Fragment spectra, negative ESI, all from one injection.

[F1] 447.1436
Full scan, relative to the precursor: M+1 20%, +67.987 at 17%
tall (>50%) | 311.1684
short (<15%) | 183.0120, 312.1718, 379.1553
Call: Candidate ion formulas, none certain: C20H24N4O6P- 0.19. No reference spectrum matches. Observed at 648 s. CE 35.

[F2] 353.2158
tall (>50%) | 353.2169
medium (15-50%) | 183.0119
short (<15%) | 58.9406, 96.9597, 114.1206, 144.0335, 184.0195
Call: Likely formula C20H34O3S ([M-H]-, ion C20H33O3S-). Likely class: Benzene and substituted derivatives. This scan alone may not settle the call. Estimated probability 0.90. The spectrum may be mixed. Observed at 600 s. CE 35.
Ranked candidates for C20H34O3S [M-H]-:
4-tetradecan-2-ylbenzenesulfonic acid, CCCCCCCCCCCCC(C)c1ccc(S(=O)(=O)O)cc1 (0.15)
4-tetradecan-3-ylbenzenesulfonic acid, CCCCCCCCCCCC(CC)c1ccc(S(=O)(=O)O)cc1 (0.06)
4-tetradecan-6-ylbenzenesulfonic acid, CCCCCCCCC(CCCCC)c1ccc(S(=O)(=O)O)cc1 (0.06)
4-tetradecan-4-ylbenzenesulfonic acid, CCCCCCCCCCC(CCC)c1ccc(S(=O)(=O)O)cc1 (0.03)
4-tetradecylbenzenesulfonic acid, CCCCCCCCCCCCCCc1ccc(S(=O)(=O)O)cc1 (0.03)
none of these (0.67)

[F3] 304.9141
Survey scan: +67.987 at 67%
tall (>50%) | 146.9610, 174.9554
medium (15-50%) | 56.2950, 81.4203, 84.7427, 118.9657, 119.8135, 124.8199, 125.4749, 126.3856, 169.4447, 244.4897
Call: Reads as inorganic or metal-containing ion. Estimated probability 0.80. Observed at 746 s. CE 35.

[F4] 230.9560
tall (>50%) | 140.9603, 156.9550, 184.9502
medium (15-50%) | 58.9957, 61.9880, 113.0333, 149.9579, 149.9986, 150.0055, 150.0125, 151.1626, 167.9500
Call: Losses from the precursor: CH2O2 to 184.9502, C2H2O3 to 156.9550. No formula scored well. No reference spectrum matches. Observed at 386 s. CE 35.

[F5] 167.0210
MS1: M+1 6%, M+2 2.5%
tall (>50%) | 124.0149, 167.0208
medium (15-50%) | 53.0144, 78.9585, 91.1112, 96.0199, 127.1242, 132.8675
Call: Losses from the precursor: HNCO to 124.0149. [M-H]- of C5H4N4O3, probably Uric acid, O=c1[nH]c(=O)c2[nH]c(O)nc2[nH]1. Likely class: Imidazopyrimidines. Estimated probability 0.78. Observed at 93 s. CE 35.
Ranked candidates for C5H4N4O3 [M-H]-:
Uric acid, O=c1[nH]c(=O)c2[nH]c(O)nc2[nH]1 (0.78)
2,4-dihydro-1H-pyrazolo[4,3-d]pyrimidine-3,5,7-trione, O=c1[nH]c(=O)c2[nH][nH]c(=O)c2[nH]1 (0.03)
none of these (0.19)

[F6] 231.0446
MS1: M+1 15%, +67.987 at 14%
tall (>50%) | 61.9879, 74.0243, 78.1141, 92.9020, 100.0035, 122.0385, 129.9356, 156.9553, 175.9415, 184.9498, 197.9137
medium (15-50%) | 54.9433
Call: Reads as inorganic or metal-containing ion. Estimated probability 0.65. Observed at 251 s. CE 35.

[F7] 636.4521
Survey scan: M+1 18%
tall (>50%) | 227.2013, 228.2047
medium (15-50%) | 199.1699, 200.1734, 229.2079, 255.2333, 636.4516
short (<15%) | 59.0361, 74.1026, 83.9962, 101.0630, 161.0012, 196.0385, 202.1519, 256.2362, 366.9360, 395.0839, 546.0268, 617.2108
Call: Best ion formula, uncertain: C33H65NO8P-. The selected precursor is its M+2 isotope peak. Estimated probability 0.52. Observed at 685 s. CE 35.

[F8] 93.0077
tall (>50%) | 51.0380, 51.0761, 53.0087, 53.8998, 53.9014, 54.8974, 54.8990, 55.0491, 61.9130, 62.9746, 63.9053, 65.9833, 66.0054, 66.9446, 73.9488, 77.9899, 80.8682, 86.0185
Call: Reads as inorganic or metal-containing ion. Estimated probability 0.65. Observed at 129 s. CE 35.

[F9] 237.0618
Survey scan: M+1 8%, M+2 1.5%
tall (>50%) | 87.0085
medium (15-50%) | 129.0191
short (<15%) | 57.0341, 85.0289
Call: Tentatively O=C(O)C(=O)CC(O)C(O)C(O)C(O)CO (C8H14O8, [M-H]-). Estimated probability 0.52. Observed at 45 s. CE 35.
Ranked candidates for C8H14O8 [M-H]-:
O=C(O)C(=O)CC(O)C(O)C(O)C(O)CO (0.52)
3-Deoxy-manno-oct-2-ulosonic acid, O=C(O)C1(O)CC(O)C(O)C(C(O)CO)O1 (0.26)
none of these (0.22)

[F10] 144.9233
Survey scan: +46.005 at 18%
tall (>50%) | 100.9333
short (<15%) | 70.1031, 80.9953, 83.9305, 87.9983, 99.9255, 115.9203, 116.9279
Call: Reads as inorganic or metal-containing ion. Estimated probability 0.80. Observed at 668 s. CE 35.

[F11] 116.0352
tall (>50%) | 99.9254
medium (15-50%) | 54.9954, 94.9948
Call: Best ion formula, uncertain: C4H6NO3-. Much of the strong signal is not assigned to this ion. The spectrum may be mixed. Observed at 309 s. CE 35.

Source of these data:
Organism or sample type: Vibrio cholerae
Mass spectrometer: Thermo Fusion Orbitrap
Strain: N16961 background
Method: rp neg
Material: bacterial cells
Run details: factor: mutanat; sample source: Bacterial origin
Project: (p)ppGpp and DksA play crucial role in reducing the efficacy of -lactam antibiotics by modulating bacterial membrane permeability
